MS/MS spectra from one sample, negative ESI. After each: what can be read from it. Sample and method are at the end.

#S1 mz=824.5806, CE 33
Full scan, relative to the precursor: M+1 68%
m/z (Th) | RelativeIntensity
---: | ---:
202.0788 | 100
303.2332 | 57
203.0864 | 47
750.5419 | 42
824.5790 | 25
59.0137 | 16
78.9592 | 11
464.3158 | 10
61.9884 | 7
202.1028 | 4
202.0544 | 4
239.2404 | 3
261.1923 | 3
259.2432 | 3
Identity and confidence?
Probably PC O-36:5, C44H80NO7P, as [M+CH3COO]-. RT = 175 s.
Peak formulas, by exact mass: 59.0137: C2H3O2-; 78.9592: O3P-; 303.2332: C20H31O2-; 464.3158: C23H47NO6P-; 824.5790: C46H83NO9P- precursor

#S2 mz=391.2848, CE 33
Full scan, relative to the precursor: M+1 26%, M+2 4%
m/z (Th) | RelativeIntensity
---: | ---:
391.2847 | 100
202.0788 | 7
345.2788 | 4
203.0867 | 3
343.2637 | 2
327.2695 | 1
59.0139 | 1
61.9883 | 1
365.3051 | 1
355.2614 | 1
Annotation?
The ion is C24H39O4-. RT = 179 s

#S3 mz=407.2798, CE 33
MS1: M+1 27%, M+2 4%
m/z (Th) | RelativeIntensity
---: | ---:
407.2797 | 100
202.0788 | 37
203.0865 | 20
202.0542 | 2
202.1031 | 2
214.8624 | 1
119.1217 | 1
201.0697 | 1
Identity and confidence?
The ion is C24H39O5-. RT = 218 s

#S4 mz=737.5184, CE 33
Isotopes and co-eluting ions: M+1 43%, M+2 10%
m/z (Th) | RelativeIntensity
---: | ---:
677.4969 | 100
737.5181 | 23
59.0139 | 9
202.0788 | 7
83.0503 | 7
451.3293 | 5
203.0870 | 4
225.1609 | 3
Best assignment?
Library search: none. Formula: undetermined. Precursor loses C2H4O2 to 677.4969. Low-mass fragments fit 83.0503 C5H7O-, 59.0139 C2H3O2-. RT = 224 s

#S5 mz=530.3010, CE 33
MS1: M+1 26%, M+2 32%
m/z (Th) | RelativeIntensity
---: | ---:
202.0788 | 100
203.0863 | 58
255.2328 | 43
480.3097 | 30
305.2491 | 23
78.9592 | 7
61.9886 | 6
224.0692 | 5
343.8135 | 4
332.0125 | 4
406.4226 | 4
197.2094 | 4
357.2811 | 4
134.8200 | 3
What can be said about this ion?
Probably LPC 16:0, C24H50NO7P, as [M+Cl]-. This scan alone may not settle the call. RT = 231 s.
Peak formulas, by exact mass: 255.2328: C16H31O2-

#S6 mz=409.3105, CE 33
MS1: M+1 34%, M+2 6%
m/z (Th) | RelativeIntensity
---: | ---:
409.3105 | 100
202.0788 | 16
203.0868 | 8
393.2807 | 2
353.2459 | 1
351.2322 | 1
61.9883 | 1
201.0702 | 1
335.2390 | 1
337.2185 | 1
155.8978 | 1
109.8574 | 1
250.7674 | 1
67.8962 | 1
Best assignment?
Likely formula C28H42O2 ([M-H]-, ion C28H41O2-). RT = 231 s

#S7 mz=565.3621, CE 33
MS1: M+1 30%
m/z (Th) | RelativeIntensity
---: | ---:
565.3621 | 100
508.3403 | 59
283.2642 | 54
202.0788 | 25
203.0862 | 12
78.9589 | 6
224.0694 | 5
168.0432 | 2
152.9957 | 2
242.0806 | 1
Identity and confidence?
Best ion formula, uncertain: C27H54N2O8P-. This scan alone may not settle the call. RT = 232 s.
Peak formulas, by exact mass: 78.9589: O3P-; 224.0694: C7H15NO5P-; 283.2642: C18H35O2-; 508.3403: C25H51NO7P- (C2H3NO lost); 565.3621: C27H54N2O8P- precursor

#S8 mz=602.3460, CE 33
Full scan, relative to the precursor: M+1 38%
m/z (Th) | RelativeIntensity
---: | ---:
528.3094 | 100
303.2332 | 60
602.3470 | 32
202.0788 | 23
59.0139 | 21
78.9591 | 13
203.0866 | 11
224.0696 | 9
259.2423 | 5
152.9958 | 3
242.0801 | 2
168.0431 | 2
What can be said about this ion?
Best ion formula, uncertain: C28H54NNaO9P-. Another ion of the same compound would help confirm this. RT = 232 s.
Peak formulas, by exact mass: 59.0139: C2H3O2-; 78.9591: O3P-; 259.2423: C19H31-; 303.2332: C20H31O2-; 528.3094: C27H47NO7P- (CH7NaO2 lost); 602.3470: C28H54NNaO9P- precursor

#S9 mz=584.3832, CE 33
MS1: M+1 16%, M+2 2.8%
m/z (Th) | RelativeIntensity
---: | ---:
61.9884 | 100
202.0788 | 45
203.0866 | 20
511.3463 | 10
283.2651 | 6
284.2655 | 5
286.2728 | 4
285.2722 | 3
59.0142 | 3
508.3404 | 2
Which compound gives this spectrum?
Best ion formula, uncertain: C28H57NO9P-. Class: Glycerophospholipids. The selected precursor is its M+2 isotope peak. RT = 232 s

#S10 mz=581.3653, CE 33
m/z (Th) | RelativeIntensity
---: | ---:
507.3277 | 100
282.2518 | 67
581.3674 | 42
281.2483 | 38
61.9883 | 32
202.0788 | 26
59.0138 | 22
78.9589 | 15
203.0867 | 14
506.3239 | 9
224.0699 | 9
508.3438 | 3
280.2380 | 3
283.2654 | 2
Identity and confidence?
The ion is C28H55NO9P-. The selected precursor is its M+1 isotope peak. RT = 233 s

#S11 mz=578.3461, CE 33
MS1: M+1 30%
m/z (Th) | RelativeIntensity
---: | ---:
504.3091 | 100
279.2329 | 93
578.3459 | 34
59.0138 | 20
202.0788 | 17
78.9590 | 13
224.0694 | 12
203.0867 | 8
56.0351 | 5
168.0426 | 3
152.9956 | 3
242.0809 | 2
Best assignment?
Probably LPC 18:2, C26H50NO7P, as [M+CH3COO]-. RT = 234 s.
Peak formulas, by exact mass: 59.0138: C2H3O2-; 78.9590: O3P-; 224.0694: C7H15NO5P-; 279.2329: C18H31O2-; 504.3091: C25H47NO7P- (C3H6O2 lost); 578.3459: C28H53NO9P- precursor

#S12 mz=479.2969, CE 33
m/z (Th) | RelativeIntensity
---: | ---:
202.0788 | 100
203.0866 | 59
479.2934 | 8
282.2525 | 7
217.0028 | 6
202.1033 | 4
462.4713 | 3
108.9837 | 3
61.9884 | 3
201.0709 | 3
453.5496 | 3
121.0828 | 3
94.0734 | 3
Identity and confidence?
Probably LPE 18:1, C23H46NO7P, as [M-H]-. The selected precursor is its M+1 isotope peak. RT = 238 s

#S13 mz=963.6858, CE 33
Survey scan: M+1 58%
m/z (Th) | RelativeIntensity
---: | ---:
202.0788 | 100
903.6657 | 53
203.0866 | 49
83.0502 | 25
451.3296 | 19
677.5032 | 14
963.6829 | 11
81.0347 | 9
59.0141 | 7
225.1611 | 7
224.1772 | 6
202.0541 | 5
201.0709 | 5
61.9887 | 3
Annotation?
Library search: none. Formula: undetermined. Precursor loses C2H4O2 to 903.6657. Low-mass fragments fit 83.0502 C5H7O-, 81.0347 C5H5O-, 59.0141 C2H3O2-. RT = 245 s

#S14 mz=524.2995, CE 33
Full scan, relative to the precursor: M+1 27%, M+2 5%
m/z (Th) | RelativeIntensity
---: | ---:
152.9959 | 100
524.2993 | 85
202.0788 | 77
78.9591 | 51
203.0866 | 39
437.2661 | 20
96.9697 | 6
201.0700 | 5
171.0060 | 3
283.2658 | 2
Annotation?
Probably LPS 18:0, C24H48NO9P, as [M-H]-. RT = 281 s.
Peak formulas, by exact mass: 78.9591: O3P-; 96.9697: H2O4P-; 152.9959: C3H6O5P-; 437.2661: C21H42O7P- (C3H5NO2 lost); 524.2993: C24H47NO9P- precursor

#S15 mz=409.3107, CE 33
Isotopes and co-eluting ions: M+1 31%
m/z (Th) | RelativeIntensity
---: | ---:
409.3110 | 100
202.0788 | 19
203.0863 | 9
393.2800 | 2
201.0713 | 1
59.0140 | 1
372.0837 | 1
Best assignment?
Likely formula C28H42O2 ([M-H]-, ion C28H41O2-). RT = 315 s

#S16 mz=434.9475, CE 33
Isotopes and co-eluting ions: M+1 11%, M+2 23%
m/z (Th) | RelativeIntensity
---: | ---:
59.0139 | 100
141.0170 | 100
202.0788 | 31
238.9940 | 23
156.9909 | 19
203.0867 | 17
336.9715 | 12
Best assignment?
Likely salt cluster ion: C8H15O12PNaK2-. RT = 334 s

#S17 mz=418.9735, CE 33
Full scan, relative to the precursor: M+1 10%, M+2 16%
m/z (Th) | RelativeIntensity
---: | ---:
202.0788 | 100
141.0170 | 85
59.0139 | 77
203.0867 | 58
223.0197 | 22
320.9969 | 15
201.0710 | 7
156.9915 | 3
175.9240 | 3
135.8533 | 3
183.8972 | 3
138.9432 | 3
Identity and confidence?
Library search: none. Formula: undetermined. Precursor loses H3PO4 to 320.9969. Low-mass fragments fit 59.0139 C2H3O2-. RT = 334 s

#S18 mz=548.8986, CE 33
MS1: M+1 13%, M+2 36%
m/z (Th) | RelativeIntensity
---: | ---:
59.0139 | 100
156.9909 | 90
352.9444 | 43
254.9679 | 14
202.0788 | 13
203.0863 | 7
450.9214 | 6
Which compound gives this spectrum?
Likely salt cluster ion: C6H8O14F6P2Na3-. RT = 335 s

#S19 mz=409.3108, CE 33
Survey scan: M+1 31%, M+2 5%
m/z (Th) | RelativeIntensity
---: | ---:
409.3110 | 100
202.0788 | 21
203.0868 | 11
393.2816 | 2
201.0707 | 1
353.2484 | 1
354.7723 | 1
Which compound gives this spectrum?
Likely formula C28H42O2 ([M-H]-, ion C28H41O2-). RT = 351 s

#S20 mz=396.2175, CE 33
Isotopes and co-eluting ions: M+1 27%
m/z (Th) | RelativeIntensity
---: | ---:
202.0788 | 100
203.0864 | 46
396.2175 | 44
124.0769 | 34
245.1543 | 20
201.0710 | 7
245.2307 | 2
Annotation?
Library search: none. Formula candidates: C24H30NO4- (95% of fragment height). If right, neutral C24H31NO4, [M-H]-. If C24H30NO4-: fragment formulas: 245.1543 C16H21O2-, 124.0769 C7H10NO-. RT = 355 s

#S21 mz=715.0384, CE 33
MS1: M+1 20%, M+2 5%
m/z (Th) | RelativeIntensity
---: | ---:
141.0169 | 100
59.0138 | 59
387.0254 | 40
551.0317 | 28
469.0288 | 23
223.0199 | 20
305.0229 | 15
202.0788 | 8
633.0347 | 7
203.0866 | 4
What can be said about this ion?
Likely salt cluster ion: C18H27O18Na8-. RT = 362 s

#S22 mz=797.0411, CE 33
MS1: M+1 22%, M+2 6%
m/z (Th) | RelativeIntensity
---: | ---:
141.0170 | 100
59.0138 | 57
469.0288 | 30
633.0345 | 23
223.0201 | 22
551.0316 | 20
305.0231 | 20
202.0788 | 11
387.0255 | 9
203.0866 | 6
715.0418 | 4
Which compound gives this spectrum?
Likely salt cluster ion: C20H30O20Na9-. RT = 362 s

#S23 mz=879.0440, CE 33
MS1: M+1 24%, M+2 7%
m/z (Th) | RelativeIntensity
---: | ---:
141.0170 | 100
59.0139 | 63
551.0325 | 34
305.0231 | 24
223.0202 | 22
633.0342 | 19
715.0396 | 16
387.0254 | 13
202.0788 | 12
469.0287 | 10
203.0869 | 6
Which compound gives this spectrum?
Likely salt cluster ion: C22H33O22Na10-. RT = 362 s

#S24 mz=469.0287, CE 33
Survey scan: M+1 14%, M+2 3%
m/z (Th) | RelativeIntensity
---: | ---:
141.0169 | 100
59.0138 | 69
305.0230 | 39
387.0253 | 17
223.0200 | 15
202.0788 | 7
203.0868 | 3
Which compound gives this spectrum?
Likely salt cluster ion: C12H18O12Na5-. RT = 362 s

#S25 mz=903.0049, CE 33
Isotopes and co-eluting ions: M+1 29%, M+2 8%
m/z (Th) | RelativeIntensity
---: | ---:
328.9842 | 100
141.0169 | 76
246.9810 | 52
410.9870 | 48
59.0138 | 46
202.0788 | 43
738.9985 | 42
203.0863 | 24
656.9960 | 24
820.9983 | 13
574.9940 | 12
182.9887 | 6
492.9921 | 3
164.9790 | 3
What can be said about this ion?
Likely salt cluster ion: C20H33O24Na9K-. RT = 362 s

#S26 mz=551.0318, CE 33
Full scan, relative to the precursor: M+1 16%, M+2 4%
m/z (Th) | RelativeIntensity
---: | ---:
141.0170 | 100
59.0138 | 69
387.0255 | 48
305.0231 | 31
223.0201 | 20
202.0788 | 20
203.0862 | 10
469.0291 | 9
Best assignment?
Likely salt cluster ion: C14H21O14Na6-. RT = 366 s

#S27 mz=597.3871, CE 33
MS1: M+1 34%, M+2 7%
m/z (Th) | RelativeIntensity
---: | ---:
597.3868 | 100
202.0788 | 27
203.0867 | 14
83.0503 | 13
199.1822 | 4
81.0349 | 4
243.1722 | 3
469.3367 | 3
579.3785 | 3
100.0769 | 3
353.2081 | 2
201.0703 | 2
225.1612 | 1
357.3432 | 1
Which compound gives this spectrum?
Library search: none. Formula: undetermined. Low-mass fragments fit 100.0769 C5H10NO-, 83.0503 C5H7O-, 81.0349 C5H5O-. RT = 379 s

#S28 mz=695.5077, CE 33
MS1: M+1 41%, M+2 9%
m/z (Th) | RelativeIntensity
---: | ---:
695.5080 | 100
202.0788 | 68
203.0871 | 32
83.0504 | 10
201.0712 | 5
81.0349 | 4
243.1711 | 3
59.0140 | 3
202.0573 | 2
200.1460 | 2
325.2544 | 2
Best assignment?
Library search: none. Formula: undetermined. Low-mass fragments fit 83.0504 C5H7O-, 81.0349 C5H5O-. RT = 381 s

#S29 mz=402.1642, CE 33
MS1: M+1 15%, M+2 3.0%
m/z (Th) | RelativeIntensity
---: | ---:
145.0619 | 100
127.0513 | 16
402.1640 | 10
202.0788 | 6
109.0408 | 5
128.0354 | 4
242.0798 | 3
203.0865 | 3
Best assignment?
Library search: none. Formula: undetermined. Low-mass fragments fit 145.0619 C5H9N2O3-, 127.0513 C5H7N2O2-. RT = 411 s

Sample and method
Acquired on: Thermo Orbitrap Exploris 120
This injection: run type: pooled QC; chromatography: HILIC; ACQUITY UPLC BEH Amide (150 x 2.1 mm, 1.7 μm); material: Colon
Study: The colon tissues from TIGARf/f mice,DSS-induced TIGARf/f mice,TIGARf/fVil1-Cre mice and DSS-induced TIGARf/fVil1-Cre mice
Repository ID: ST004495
